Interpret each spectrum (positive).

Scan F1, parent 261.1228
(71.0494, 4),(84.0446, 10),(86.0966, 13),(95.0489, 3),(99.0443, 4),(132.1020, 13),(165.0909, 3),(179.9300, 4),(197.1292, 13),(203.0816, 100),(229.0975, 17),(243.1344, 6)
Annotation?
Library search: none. Candidate ion formulas, none certain: C14H17N2O3+ (score 0.50, explains 86%). If C14H17N2O3+: fragments: 229.0975 C13H13N2O2+, 203.0816 C11H11N2O2+, 86.0966 C5H12N+, 84.0446 C4H6NO+. Mass differences fit CH4O to 229.0975. It comes off at 0.6 min.

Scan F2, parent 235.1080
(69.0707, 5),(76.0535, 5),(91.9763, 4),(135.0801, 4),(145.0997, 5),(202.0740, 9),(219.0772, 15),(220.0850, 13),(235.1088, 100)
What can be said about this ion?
Ion C12H15N2O3+, likely [M+H]+ of C12H14N2O3; structure open. It comes off at 1.9 min.
Annotated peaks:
69.0707: C5H9+ loss of C7H6N2O3
135.0801: C9H11O+ loss of C3H4N2O2
202.0740: C11H10N2O2+•
219.0772: C11H11N2O3+ loss of CH4
220.0850: C11H12N2O3+•
235.1088: C12H15N2O3+ precursor

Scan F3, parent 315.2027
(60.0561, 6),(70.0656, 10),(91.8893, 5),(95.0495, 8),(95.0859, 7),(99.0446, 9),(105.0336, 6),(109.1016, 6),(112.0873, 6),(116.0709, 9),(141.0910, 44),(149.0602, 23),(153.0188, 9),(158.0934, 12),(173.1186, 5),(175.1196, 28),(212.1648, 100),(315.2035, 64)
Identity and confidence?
Ion C14H27N4O4+, likely [M+H]+ of C14H26N4O4; structure open. Class: Carboxylic acids and derivatives. It comes off at 2.2 min.
Annotated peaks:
70.0656: C4H8N+
95.0495: C6H7O+
95.0859: C7H11+
99.0446: C5H7O2+
105.0336: C7H5O+
109.1016: C8H13+
112.0873: C5H10N3+
116.0709: C5H10NO2+ loss of C9H17N3O2
141.0910: C8H13O2+ loss of C6H14N4O2
149.0602: C9H9O2+ loss of C5H18N4O2
153.0188: C7H5O4+ loss of C7H22N4
158.0934: C6H12N3O2+ loss of C8H15NO2
175.1196: C6H15N4O2+ loss of C8H12O2
212.1648: C12H22NO2+ loss of C2H5N3O2
315.2035: C14H27N4O4+ precursor

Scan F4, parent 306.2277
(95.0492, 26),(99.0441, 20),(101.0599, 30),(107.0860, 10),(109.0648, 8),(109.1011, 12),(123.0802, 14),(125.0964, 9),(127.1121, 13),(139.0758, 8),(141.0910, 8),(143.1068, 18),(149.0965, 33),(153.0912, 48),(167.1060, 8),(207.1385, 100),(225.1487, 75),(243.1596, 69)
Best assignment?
Ion C15H32NO5+, likely [M+NH4]+ of C15H28O5; structure open. It comes off at 2.3 min.
Annotated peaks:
95.0492: C6H7O+
99.0441: C5H7O2+
101.0599: C5H9O2+
107.0860: C8H11+ loss of C7H21NO5
109.0648: C7H9O+ loss of C8H23NO4
109.1011: C8H13+ loss of C7H19NO5
123.0802: C8H11O+ loss of C7H21NO4
125.0964: C8H13O+ loss of C7H19NO4
127.1121: C8H15O+ loss of C7H17NO4
139.0758: C8H11O2+ loss of C7H21NO3
141.0910: C8H13O2+ loss of C7H19NO3
143.1068: C8H15O2+ loss of C7H17NO3
149.0965: C10H13O+ loss of C5H19NO4
153.0912: C9H13O2+ loss of C6H19NO3
167.1060: C10H15O2+ loss of C5H17NO3
207.1385: C13H19O2+ loss of C2H13NO3
225.1487: C13H21O3+ loss of C2H11NO2
243.1596: C13H23O4+ loss of C2H9NO

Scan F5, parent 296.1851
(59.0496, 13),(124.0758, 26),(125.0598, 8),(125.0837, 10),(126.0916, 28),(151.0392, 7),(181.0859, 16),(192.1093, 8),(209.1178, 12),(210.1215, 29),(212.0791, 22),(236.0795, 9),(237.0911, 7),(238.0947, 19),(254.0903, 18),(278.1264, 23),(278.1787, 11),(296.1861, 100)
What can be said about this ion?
Ion formula probably C16H26NO4+. It comes off at 2.7 min.

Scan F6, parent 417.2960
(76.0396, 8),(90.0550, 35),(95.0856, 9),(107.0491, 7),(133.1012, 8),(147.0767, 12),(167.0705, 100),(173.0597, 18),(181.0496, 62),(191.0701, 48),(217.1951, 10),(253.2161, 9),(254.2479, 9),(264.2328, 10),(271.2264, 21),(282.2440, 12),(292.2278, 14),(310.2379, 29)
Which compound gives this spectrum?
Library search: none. No confident formula. Fragments with one fitting formula: 167.0705 C9H11O3+, 147.0767 C5H11N2O3+, 133.1012 C10H13+, 107.0491 C7H7O+, 95.0856 C7H11+, 90.0550 C3H8NO2+, 76.0396 C2H6NO2+. It comes off at 3.9 min.

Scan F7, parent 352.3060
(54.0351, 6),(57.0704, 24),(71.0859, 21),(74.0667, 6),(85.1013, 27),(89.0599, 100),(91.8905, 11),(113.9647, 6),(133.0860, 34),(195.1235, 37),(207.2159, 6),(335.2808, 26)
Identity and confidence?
[M+NH4]+ of C18H38O5; a weak lead is 2-[2-[2-(2-decoxyethoxy)ethoxy]ethoxy]ethanol, CCCCCCCCCCOCCOCCOCCOCCO or something close to it. Class: Organooxygen compounds. It comes off at 5.3 min.
Ranked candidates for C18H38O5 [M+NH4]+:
60% 2-[2-[2-(2-decoxyethoxy)ethoxy]ethoxy]ethanol, CCCCCCCCCCOCCOCCOCCOCCO
7% 2-[2-[2-[2-(8-methylnonoxy)ethoxy]ethoxy]ethoxy]ethanol, CC(C)CCCCCCCOCCOCCOCCOCCO
33% none of these
Annotated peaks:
57.0704: C4H9+
71.0859: C5H11+
85.1013: C6H13+
195.1235: C8H19O5+ loss of C10H23N

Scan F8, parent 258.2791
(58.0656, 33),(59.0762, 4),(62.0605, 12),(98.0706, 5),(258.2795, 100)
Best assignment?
Ion C16H36NO+, likely [M+H]+ of C16H35NO; structure open. It comes off at 5.5 min.
Annotated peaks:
58.0656: C3H8N+
62.0605: C2H8NO+ loss of C14H28
258.2795: C16H36NO+ precursor

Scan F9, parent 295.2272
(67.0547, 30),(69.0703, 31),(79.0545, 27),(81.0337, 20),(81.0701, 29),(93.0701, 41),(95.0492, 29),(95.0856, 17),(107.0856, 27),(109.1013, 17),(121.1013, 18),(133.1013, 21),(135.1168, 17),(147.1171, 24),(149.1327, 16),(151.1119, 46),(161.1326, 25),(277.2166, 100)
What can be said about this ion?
Ion C18H31O3+, likely [M+H]+ of C18H30O3; structure open. It comes off at 5.6 min.
Annotated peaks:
67.0547: C5H7+
69.0703: C5H9+
79.0545: C6H7+
81.0337: C5H5O+
81.0701: C6H9+
93.0701: C7H9+
95.0492: C6H7O+
95.0856: C7H11+
107.0856: C8H11+ loss of C10H20O3
109.1013: C8H13+ loss of C10H18O3
121.1013: C9H13+ loss of C9H18O3
133.1013: C10H13+ loss of C8H18O3
135.1168: C10H15+ loss of C8H16O3
147.1171: C11H15+ loss of C7H16O3
149.1327: C11H17+ loss of C7H14O3
151.1119: C10H15O+ loss of C8H16O2
161.1326: C12H17+ loss of C6H14O3
277.2166: C18H29O2+ loss of H2O

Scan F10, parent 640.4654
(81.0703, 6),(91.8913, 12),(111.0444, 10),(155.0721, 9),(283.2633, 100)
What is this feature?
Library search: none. No confident formula. Fragments with one fitting formula: 111.0444 C6H7O2+, 81.0703 C6H9+. It comes off at 6.1 min.

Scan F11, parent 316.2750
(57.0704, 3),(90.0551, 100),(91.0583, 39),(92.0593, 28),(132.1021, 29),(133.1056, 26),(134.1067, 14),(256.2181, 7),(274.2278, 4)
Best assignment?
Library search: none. No confident formula. Fragments with one fitting formula: 90.0551 C3H8NO2+. It comes off at 6.2 min.

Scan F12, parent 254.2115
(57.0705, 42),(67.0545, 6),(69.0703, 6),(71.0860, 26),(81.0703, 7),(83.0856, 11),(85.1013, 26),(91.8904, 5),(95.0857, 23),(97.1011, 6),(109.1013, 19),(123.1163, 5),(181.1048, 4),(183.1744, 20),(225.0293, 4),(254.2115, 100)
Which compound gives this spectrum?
[M+H-H2O]+ of C15H29NO3; a weak lead is N-Dodecanoyl-N-methylglycine, CCCCCCCCCCCC(=O)N(C)CC(=O)O or something close to it. It comes off at 6.2 min.
Ranked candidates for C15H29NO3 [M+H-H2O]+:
59% N-Dodecanoyl-N-methylglycine, CCCCCCCCCCCC(=O)N(C)CC(=O)O
8% 2-(dodecanoylamino)propanoic acid, CCCCCCCCCCCC(=O)NC(C)C(=O)O
33% none of these
Annotated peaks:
57.0705: C4H9+ loss of C11H19NO2
67.0545: C5H7+ loss of C10H21NO2
69.0703: C5H9+ loss of C10H19NO2
71.0860: C5H11+ loss of C10H17NO2
81.0703: C6H9+ loss of C9H19NO2
83.0856: C6H11+ loss of C9H17NO2
85.1013: C6H13+ loss of C9H15NO2
95.0857: C7H11+ loss of C8H17NO2
97.1011: C7H13+ loss of C8H15NO2
109.1013: C8H13+ loss of C7H15NO2
123.1163: C9H15+ loss of C6H13NO2
183.1744: C12H23O+ loss of C3H5NO
254.2115: C15H28NO2+ precursor

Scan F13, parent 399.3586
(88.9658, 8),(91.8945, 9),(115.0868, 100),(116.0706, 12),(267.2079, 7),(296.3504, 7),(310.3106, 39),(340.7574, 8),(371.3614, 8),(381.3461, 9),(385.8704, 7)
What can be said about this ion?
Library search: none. Candidate ion formulas, none certain: C23H47N2O3+ (score 0.93, explains 47%). Top candidate: [M+H]+ of C23H46N2O3. If C23H47N2O3+: fragment formulas: 310.3106 C20H40NO+, 116.0706 C5H10NO2+, 115.0868 C5H11N2O+. It comes off at 6.3 min.

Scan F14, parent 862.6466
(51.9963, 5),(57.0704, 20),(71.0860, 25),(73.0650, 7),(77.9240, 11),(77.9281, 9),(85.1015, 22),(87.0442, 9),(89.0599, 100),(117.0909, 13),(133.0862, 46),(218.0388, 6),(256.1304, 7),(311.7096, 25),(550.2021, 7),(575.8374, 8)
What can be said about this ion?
[M+NH4]+ of C43H88O15; a weak lead is CCCCCCCCCCCCCCCOCCOCCOCCOCCOCCOCCOCCOCCOCCOCCOCCOCCOCCOCCO or something close to it. Class: Organooxygen compounds. It comes off at 6.6 min.
Ranked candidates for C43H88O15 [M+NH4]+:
51% CCCCCCCCCCCCCCCOCCOCCOCCOCCOCCOCCOCCOCCOCCOCCOCCOCCOCCOCCO
49% none of these
Annotated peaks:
57.0704: C4H9+
71.0860: C5H11+
73.0650: C4H9O+
85.1015: C6H13+
87.0442: C4H7O2+
89.0599: C4H9O2+
117.0909: C6H13O2+
133.0862: C6H13O3+

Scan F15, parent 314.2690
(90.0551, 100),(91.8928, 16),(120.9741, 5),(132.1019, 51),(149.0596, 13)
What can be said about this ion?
[M+H]+ of C18H35NO3; a weak lead is 2-(pentadecanoylamino)propanoic acid, CCCCCCCCCCCCCCC(=O)NC(C)C(=O)O or something close to it. Class: Carboxylic acids and derivatives. It comes off at 6.7 min.
Annotated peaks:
90.0551: C3H8NO2+
132.1019: C6H14NO2+ loss of C12H22O

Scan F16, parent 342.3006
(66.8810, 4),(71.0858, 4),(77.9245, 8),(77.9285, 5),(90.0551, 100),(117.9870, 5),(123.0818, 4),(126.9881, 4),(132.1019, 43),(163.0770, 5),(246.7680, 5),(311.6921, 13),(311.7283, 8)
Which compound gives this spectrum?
Ion C20H40NO3+, likely [M+H]+ of C20H39NO3; structure open. Class: Carboxylic acids and derivatives. This scan alone may not settle the call. It comes off at 6.7 min.
Annotated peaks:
90.0551: C3H8NO2+
132.1019: C6H14NO2+

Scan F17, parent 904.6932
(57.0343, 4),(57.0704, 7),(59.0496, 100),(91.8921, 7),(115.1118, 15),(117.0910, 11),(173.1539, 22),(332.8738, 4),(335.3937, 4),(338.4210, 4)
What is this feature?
Ion formula probably C46H98NO15+. It comes off at 6.8 min.
Ranked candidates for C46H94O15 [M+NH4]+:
30% CCCCOCC(C)OCC(C)OCC(C)OCC(C)OCC(C)OCC(C)OCC(C)OCC(C)OCC(C)OCC(C)OCC(C)OCC(C)OCC(C)OCC(C)O
16% CCCCOC(C)COC(C)COC(C)COC(C)COC(C)COC(C)COC(C)COC(C)COC(C)COC(C)COC(C)COC(C)COC(C)COC(C)CO
54% none of these
Annotated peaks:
57.0704: C4H9+
59.0496: C3H7O+
115.1118: C7H15O+
117.0910: C6H13O2+
173.1539: C10H21O2+

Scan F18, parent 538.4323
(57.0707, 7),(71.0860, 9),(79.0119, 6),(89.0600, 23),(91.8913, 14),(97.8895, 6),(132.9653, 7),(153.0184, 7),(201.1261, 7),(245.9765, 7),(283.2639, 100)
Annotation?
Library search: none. Candidate ion formulas, none certain: C28H60NO8+ (score 0.47, explains 52%). Fragments with one fitting formula: 89.0600 C4H9O2+, 71.0860 C5H11+. Often a marker: 89.0600 (polyethylene glycol unit); isomers are possible. It comes off at 6.8 min.

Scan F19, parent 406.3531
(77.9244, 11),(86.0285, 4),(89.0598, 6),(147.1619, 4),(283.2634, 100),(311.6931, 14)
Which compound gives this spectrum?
Ion formula probably C22H48NO5+. Much of the strong signal is not assigned to this ion. It comes off at 6.8 min.

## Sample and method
Source: Homo sapiens
Mass spectrometer: Q Exactive
Material: skin swab
Title: Pharm vs Control Skin study
